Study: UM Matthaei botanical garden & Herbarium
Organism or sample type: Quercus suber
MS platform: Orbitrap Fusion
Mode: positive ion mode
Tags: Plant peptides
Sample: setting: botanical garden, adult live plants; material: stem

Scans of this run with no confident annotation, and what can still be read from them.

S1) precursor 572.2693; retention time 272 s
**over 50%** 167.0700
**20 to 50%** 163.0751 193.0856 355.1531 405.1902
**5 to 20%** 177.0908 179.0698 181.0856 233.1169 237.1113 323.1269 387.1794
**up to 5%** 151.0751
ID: [M+NH4]+ of C27H38O12; a weak lead is Ssioriside, COc1cc(CC(CO)C(COC2OCC(O)C(O)C2O)Cc2cc(OC)c(O)c(OC)c2)cc(OC)c1O or something close to it. Confidence 0.69.
Peak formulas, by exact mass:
405.1902 C22H29O7+
237.1113 C13H17O4+
233.1169 C14H17O3+
193.0856 C11H13O3+
181.0856 C10H13O3+
179.0698 C10H11O3+
177.0908 C11H13O2+
167.0700 C9H11O3+
163.0751 C10H11O2+
151.0751 C9H11O2+
Candidates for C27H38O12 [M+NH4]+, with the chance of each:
Ssioriside, COc1cc(CC(CO)C(COC2OCC(O)C(O)C2O)Cc2cc(OC)c(O)c(OC)c2)cc(OC)c1O: 0.69
none of these: 0.31

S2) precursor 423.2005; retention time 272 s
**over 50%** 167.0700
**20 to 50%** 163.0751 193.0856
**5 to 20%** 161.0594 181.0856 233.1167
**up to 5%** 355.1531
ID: Tentatively 5,5'-Dimethoxysecoisolariciresinol, COc1cc(CC(CO)C(CO)Cc2cc(OC)c(O)c(OC)c2)cc(OC)c1O (C22H30O8, [M+H]+). Confidence 0.56.
Peak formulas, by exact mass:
355.1531 C21H23O5+
233.1167 C14H17O3+
193.0856 C11H13O3+
181.0856 C10H13O3+
167.0700 C9H11O3+
163.0751 C10H11O2+
161.0594 C10H9O2+
Candidates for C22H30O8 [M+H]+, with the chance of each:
5,5'-Dimethoxysecoisolariciresinol, COc1cc(CC(CO)C(CO)Cc2cc(OC)c(O)c(OC)c2)cc(OC)c1O: 0.56
COc1cc(CC(O)C(O)CC(O)CCc2cc(OC)c(O)c(OC)c2)ccc1O: 0.04
none of these: 0.40

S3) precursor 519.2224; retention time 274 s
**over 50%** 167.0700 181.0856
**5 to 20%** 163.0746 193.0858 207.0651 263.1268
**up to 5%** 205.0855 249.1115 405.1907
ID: Tentative composition C27H35O10+. Confidence 0.80.
Peak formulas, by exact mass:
405.1907 C22H29O7+
263.1268 C15H19O4+
249.1115 C14H17O4+
207.0651 C11H11O4+
205.0855 C12H13O3+
193.0858 C11H13O3+
181.0856 C10H13O3+
167.0700 C9H11O3+
163.0746 C10H11O2+

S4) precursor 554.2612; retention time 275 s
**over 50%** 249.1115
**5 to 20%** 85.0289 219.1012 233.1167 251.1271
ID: [M+NH4]+ of C27H36O11; a weak lead is COc1cc(C2c3c(cc(OC)c(O)c3OC)CC(CO)C2COC2OC(C)C(O)C(O)C2O)ccc1O or something close to it. Likely class: Lignan glycosides. Confidence 0.52.
Peak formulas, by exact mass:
251.1271 C14H19O4+
249.1115 C14H17O4+
233.1167 C14H17O3+
219.1012 C13H15O3+
85.0289 C4H5O2+

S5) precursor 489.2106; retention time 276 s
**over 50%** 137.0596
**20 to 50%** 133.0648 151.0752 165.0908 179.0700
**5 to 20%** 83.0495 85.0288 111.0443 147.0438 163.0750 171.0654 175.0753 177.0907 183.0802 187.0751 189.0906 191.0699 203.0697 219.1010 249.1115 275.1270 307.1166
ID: Tentative composition C26H33O9+. Confidence 0.81.
Peak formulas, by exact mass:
307.1166 C16H19O6+
275.1270 C16H19O4+
249.1115 C14H17O4+
219.1010 C13H15O3+
203.0697 C12H11O3+
191.0699 C11H11O3+
189.0906 C12H13O2+
187.0751 C12H11O2+
183.0802 C13H11O+
179.0700 C10H11O3+
177.0907 C11H13O2+
175.0753 C11H11O2+
171.0654 C8H11O4+
165.0908 C10H13O2+
163.0750 C10H11O2+
151.0752 C9H11O2+
147.0438 C9H7O2+
137.0596 C8H9O2+
133.0648 C9H9O+
111.0443 C6H7O2+
85.0288 C4H5O2+
83.0495 C5H7O+

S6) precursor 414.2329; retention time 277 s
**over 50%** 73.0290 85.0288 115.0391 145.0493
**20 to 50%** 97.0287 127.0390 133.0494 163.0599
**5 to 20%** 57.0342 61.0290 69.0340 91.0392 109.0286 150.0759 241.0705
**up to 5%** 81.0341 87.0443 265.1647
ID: [M+NH4]+ of C17H32O10; a weak lead is hexyl 6-O-pentopyranosylhexopyranoside, CCCCCCOC1OC(COC2OCC(O)C(O)C2O)C(O)C(O)C1O or something close to it. Confidence 0.53.
Peak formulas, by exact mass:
265.1647 C12H25O6+
163.0599 C6H11O5+
150.0759 C5H12NO4+
145.0493 C6H9O4+
133.0494 C5H9O4+
127.0390 C6H7O3+
115.0391 C5H7O3+
109.0286 C6H5O2+
97.0287 C5H5O2+
91.0392 C3H7O3+
87.0443 C4H7O2+
85.0288 C4H5O2+
81.0341 C5H5O+
73.0290 C3H5O2+
69.0340 C4H5O+
61.0290 C2H5O2+
57.0342 C3H5O+
Candidates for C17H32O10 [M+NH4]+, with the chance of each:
hexyl 6-O-pentopyranosylhexopyranoside, CCCCCCOC1OC(COC2OCC(O)C(O)C2O)C(O)C(O)C1O: 0.42
1-Hexanol arabinosylglucoside, CCCCCCOC1OC(COC2OC(CO)C(O)C2O)C(O)C(O)C1O: 0.09
none of these: 0.49

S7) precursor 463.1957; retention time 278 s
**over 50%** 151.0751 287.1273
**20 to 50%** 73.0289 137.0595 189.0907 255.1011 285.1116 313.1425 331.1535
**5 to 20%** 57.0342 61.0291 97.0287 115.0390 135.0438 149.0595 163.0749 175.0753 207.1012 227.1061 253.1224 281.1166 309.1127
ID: Tentative composition C24H31O9+. Confidence 0.81.
Peak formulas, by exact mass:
331.1535 C19H23O5+
313.1425 C19H21O4+
287.1273 C17H19O4+
285.1116 C17H17O4+
281.1166 C18H17O3+
255.1011 C16H15O3+
253.1224 C17H17O2+
227.1061 C15H15O2+
207.1012 C12H15O3+
189.0907 C12H13O2+
175.0753 C11H11O2+
163.0749 C10H11O2+
151.0751 C9H11O2+
149.0595 C9H9O2+
137.0595 C8H9O2+
135.0438 C8H7O2+
115.0390 C5H7O3+
97.0287 C5H5O2+
73.0289 C3H5O2+
61.0291 C2H5O2+
57.0342 C3H5O+

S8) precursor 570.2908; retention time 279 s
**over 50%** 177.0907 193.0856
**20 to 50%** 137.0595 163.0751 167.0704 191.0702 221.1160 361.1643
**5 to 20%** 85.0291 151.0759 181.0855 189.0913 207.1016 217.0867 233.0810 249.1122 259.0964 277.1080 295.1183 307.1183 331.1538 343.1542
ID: Ion C28H44NO11+, likely [M+NH4]+ of C28H40O11; structure open. A better scan would help confirm this. Confidence 0.78.
Peak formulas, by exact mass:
361.1643 C20H25O6+
331.1538 C19H23O5+
307.1183 C16H19O6+
295.1183 C15H19O6+
259.0964 C15H15O4+
249.1122 C14H17O4+
233.0810 C13H13O4+
221.1160 C13H17O3+
207.1016 C12H15O3+
193.0856 C11H13O3+
191.0702 C11H11O3+
189.0913 C12H13O2+
181.0855 C10H13O3+
177.0907 C11H13O2+
167.0704 C9H11O3+
163.0751 C10H11O2+
151.0759 C9H11O2+
137.0595 C8H9O2+
85.0291 C4H5O2+

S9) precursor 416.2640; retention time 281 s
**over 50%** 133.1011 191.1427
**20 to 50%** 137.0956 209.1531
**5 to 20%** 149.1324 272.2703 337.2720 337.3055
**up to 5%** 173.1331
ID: Ion C21H38NO7+, likely [M+NH4]+ of C21H34O7; structure open. Confidence 0.74.
Peak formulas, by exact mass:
209.1531 C13H21O2+
191.1427 C13H19O+
173.1331 C13H17+
149.1324 C11H17+
137.0956 C9H13O+
133.1011 C10H13+

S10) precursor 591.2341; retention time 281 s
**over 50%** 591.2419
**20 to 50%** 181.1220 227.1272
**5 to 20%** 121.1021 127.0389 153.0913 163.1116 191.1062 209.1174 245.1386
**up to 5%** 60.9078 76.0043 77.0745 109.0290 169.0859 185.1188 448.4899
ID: Low-mass fragments fit 169.0859 C9H13O3+, 163.1116 C11H15O+, 153.0913 C9H13O2+, 127.0389 C6H7O3+. No confident formula. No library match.

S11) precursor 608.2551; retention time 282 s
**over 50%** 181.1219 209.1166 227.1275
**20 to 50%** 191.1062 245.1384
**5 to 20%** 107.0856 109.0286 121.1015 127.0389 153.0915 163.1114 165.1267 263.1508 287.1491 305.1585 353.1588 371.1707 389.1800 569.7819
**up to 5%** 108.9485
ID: Ion C26H42NO15+, likely [M+NH4]+ of C26H38O15; structure open. A better scan would help confirm this. Confidence 0.81.
Peak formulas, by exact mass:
389.1800 C18H29O9+
371.1707 C18H27O8+
353.1588 C18H25O7+
305.1585 C14H25O7+
287.1491 C14H23O6+
245.1384 C12H21O5+
227.1275 C12H19O4+
209.1166 C12H17O3+
191.1062 C12H15O2+
181.1219 C11H17O2+
165.1267 C11H17O+
163.1114 C11H15O+
153.0915 C9H13O2+
127.0389 C6H7O3+
121.1015 C9H13+
109.0286 C6H5O2+
107.0856 C8H11+

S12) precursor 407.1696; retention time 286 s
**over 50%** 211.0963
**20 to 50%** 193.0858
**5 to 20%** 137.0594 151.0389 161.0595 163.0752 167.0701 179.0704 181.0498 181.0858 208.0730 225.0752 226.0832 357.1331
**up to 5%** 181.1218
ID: [M+H]+ of C21H26O8; a weak lead is COc1cc(CCCO)ccc1OC(CO)C(=O)c1cc(OC)c(O)c(OC)c1 or something close to it. Confidence 0.51.
Peak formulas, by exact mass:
357.1331 C20H21O6+
225.0752 C11H13O5+
211.0963 C11H15O4+
193.0858 C11H13O3+
181.1218 C11H17O2+
181.0858 C10H13O3+
181.0498 C9H9O4+
179.0704 C10H11O3+
167.0701 C9H11O3+
163.0752 C10H11O2+
161.0595 C10H9O2+
151.0389 C8H7O3+
137.0594 C8H9O2+
Candidates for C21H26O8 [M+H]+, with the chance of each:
COc1cc(CCCO)ccc1OC(CO)C(=O)c1cc(OC)c(O)c(OC)c1: 0.26
none of these: 0.74

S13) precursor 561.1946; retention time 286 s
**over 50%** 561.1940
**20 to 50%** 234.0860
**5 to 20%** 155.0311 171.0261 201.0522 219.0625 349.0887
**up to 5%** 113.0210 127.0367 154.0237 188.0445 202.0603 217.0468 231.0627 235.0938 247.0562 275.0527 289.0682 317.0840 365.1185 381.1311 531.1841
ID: Tentative composition C26H34NaO12+. A better scan would help confirm this. Confidence 0.83.
Peak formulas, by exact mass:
561.1940 C26H34NaO12+ precursor
531.1841 C25H32NaO11+
381.1311 C20H22NaO6+
349.0887 C15H18NaO8+
317.0840 C11H18NaO9+
289.0682 C13H14NaO6+
275.0527 C12H12NaO6+
235.0938 C11H16NaO4+
234.0860 C11H15NaO4+•
231.0627 C11H12NaO4+
219.0625 C10H12NaO4+
217.0468 C10H10NaO4+
201.0522 C10H10NaO3+
171.0261 C5H8NaO5+
155.0311 C5H8NaO4+
127.0367 C4H8NaO3+
113.0210 C3H6NaO3+

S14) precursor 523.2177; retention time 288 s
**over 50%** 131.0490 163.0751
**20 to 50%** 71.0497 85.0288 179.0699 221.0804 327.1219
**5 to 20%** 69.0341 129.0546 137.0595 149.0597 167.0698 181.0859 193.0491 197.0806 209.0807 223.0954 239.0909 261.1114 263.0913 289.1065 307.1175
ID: Ion C26H35O11+, likely [M+H]+ of C26H34O11; structure open. Confidence 0.77.
Peak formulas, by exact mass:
327.1219 C19H19O5+
307.1175 C16H19O6+
289.1065 C16H17O5+
263.0913 C14H15O5+
261.1114 C15H17O4+
239.0909 C12H15O5+
223.0954 C12H15O4+
221.0804 C12H13O4+
209.0807 C11H13O4+
197.0806 C10H13O4+
193.0491 C10H9O4+
181.0859 C10H13O3+
179.0699 C10H11O3+
167.0698 C9H11O3+
163.0751 C10H11O2+
149.0597 C9H9O2+
137.0595 C8H9O2+
131.0490 C9H7O+
129.0546 C6H9O3+
85.0288 C4H5O2+
71.0497 C4H7O+
69.0341 C4H5O+

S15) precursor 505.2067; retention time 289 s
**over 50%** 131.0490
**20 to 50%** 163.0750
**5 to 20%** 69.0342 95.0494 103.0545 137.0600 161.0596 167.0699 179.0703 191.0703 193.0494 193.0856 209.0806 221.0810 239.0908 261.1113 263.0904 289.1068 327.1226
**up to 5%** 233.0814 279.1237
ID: Tentative composition C26H33O10+. Confidence 0.61.
Peak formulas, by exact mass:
327.1226 C19H19O5+
289.1068 C16H17O5+
263.0904 C14H15O5+
261.1113 C15H17O4+
239.0908 C12H15O5+
233.0814 C13H13O4+
221.0810 C12H13O4+
209.0806 C11H13O4+
193.0856 C11H13O3+
193.0494 C10H9O4+
191.0703 C11H11O3+
179.0703 C10H11O3+
167.0699 C9H11O3+
163.0750 C10H11O2+
161.0596 C10H9O2+
137.0600 C8H9O2+
131.0490 C9H7O+
103.0545 C8H7+
95.0494 C6H7O+
69.0342 C4H5O+

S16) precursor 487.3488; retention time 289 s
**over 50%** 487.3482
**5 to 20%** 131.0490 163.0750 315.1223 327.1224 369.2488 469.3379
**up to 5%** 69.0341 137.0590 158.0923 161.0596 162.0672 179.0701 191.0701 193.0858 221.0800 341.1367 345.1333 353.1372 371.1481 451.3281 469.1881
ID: Ion C24H47N4O6+, likely [M+H]+ of C24H46N4O6; structure open. A better scan would help confirm this. Confidence 0.84.
Peak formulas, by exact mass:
487.3482 C24H47N4O6+ precursor
469.3379 C24H45N4O5+
451.3281 C24H43N4O4+
369.2488 C18H33N4O4+
221.0800 C12H13O4+
193.0858 C11H13O3+
191.0701 C11H11O3+
179.0701 C10H11O3+
163.0750 C10H11O2+
162.0672 C10H10O2+•
161.0596 C10H9O2+
158.0923 C6H12N3O2+
137.0590 C8H9O2+
131.0490 C9H7O+
69.0341 C4H5O+

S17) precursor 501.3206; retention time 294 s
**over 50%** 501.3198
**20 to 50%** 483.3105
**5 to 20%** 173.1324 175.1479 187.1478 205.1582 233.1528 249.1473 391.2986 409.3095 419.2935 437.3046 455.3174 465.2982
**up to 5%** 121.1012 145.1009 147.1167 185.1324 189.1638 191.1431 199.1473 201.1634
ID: Ion C30H45O6+, likely [M+H]+ of C30H44O6; structure open. Confidence 0.79.
Peak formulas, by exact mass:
501.3198 C30H45O6+ precursor
483.3105 C30H43O5+
465.2982 C30H41O4+
437.3046 C29H41O3+
419.2935 C29H39O2+
409.3095 C28H41O2+
391.2986 C28H39O+
249.1473 C15H21O3+
233.1528 C15H21O2+
205.1582 C14H21O+
201.1634 C15H21+
199.1473 C15H19+
191.1431 C13H19O+
189.1638 C14H21+
187.1478 C14H19+
185.1324 C14H17+
175.1479 C13H19+
173.1324 C13H17+
147.1167 C11H15+
145.1009 C11H13+
121.1012 C9H13+
Candidates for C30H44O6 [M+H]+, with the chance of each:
Diospyric acid a, C=C1CCC2(C(=O)O)CCC3(C)C(=CCC4C5(C)CCC(O)C(C)(C(=O)O)C5CCC43C)C2C1(C)O: 0.07
CC1=C(C)C2C3=CCC4C5(C)CC(O)C(O)C(C)(C(=O)O)C5CCC4(C)C3(C)CCC2C(C(=O)O)C1: 0.03
none of these: 0.90

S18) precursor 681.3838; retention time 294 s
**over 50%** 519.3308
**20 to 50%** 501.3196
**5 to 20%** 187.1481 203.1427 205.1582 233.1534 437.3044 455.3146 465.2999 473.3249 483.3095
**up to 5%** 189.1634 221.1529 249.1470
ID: [M+H]+ of C36H56O12; a weak lead is CC1(C)CCC2(C(=O)OC3OC(CO)C(O)C(O)C3O)CCC3(C)C(=CC(=O)C4C5(C)CC(O)C(O)C(C)(CO)C5CCC43C)C2C1O or something close to it. Confidence 0.51.
Peak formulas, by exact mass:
519.3308 C30H47O7+
501.3196 C30H45O6+
483.3095 C30H43O5+
473.3249 C29H45O5+
455.3146 C29H43O4+
437.3044 C29H41O3+
233.1534 C15H21O2+
221.1529 C14H21O2+
205.1582 C14H21O+
203.1427 C14H19O+
189.1634 C14H21+
187.1481 C14H19+
Candidates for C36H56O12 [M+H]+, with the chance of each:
CC1(C)CCC2(C(=O)OC3OC(CO)C(O)C(O)C3O)CCC3(C)C(=CC(=O)C4C5(C)CC(O)C(O)C(C)(CO)C5CCC43C)C2C1O: 0.28
Suavissimoside R1, CC1CCC2(C(=O)OC3OC(CO)C(O)C(O)C3O)CCC3(C)C(=CCC4C5(C)CC(O)C(O)C(C)(C(=O)O)C5CCC43C)C2C1(C)O: 0.04
none of these: 0.68

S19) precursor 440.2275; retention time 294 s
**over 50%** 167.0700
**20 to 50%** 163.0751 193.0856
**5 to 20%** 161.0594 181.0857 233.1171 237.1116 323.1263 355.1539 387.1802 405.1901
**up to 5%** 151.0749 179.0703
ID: Tentatively 5,5'-Dimethoxysecoisolariciresinol, COc1cc(CC(CO)C(CO)Cc2cc(OC)c(O)c(OC)c2)cc(OC)c1O (C22H30O8, [M+NH4]+). Confidence 0.54.
Peak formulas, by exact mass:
405.1901 C22H29O7+
387.1802 C22H27O6+
355.1539 C21H23O5+
323.1263 C20H19O4+
237.1116 C13H17O4+
233.1171 C14H17O3+
193.0856 C11H13O3+
181.0857 C10H13O3+
179.0703 C10H11O3+
167.0700 C9H11O3+
163.0751 C10H11O2+
161.0594 C10H9O2+
151.0749 C9H11O2+
Candidates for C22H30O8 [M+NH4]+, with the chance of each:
5,5'-Dimethoxysecoisolariciresinol, COc1cc(CC(CO)C(CO)Cc2cc(OC)c(O)c(OC)c2)cc(OC)c1O: 0.54
none of these: 0.46

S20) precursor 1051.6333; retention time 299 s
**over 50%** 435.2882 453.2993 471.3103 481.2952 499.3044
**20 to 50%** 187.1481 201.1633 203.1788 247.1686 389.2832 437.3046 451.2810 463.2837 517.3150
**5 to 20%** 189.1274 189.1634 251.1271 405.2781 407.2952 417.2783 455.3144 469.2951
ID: Tentative composition C60H91O15+. Another ion of the same compound would help confirm this. Confidence 0.68.
Peak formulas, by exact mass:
517.3150 C30H45O7+
499.3044 C30H43O6+
481.2952 C30H41O5+
471.3103 C29H43O5+
469.2951 C29H41O5+
463.2837 C30H39O4+
455.3144 C29H43O4+
453.2993 C29H41O4+
437.3046 C29H41O3+
435.2882 C29H39O3+
417.2783 C29H37O2+
407.2952 C28H39O2+
405.2781 C28H37O2+
389.2832 C28H37O+
251.1271 C14H19O4+
247.1686 C16H23O2+
203.1788 C15H23+
201.1633 C15H21+
189.1634 C14H21+
189.1274 C13H17O+
187.1481 C14H19+

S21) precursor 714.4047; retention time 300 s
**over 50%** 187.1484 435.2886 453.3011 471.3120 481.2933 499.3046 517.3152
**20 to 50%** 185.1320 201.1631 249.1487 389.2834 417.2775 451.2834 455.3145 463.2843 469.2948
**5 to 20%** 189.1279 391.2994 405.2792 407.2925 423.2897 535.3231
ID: Composition C36H60NO13+; not identified further.

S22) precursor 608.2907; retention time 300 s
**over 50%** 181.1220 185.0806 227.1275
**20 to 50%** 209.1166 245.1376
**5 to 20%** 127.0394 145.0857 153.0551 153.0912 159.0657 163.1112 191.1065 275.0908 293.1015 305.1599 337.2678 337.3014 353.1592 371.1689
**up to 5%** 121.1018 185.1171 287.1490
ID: Ion C27H46NO14+, likely [M+NH4]+ of C27H42O14; structure open. A better scan would help confirm this. Confidence 0.75.
Peak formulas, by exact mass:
371.1689 C18H27O8+
353.1592 C18H25O7+
305.1599 C14H25O7+
293.1015 C15H17O6+
287.1490 C14H23O6+
275.0908 C15H15O5+
245.1376 C12H21O5+
227.1275 C12H19O4+
209.1166 C12H17O3+
191.1065 C12H15O2+
185.1171 C10H17O3+
185.0806 C9H13O4+
181.1220 C11H17O2+
163.1112 C11H15O+
159.0657 C7H11O4+
153.0912 C9H13O2+
153.0551 C8H9O3+
145.0857 C7H13O3+
127.0394 C6H7O3+
121.1018 C9H13+
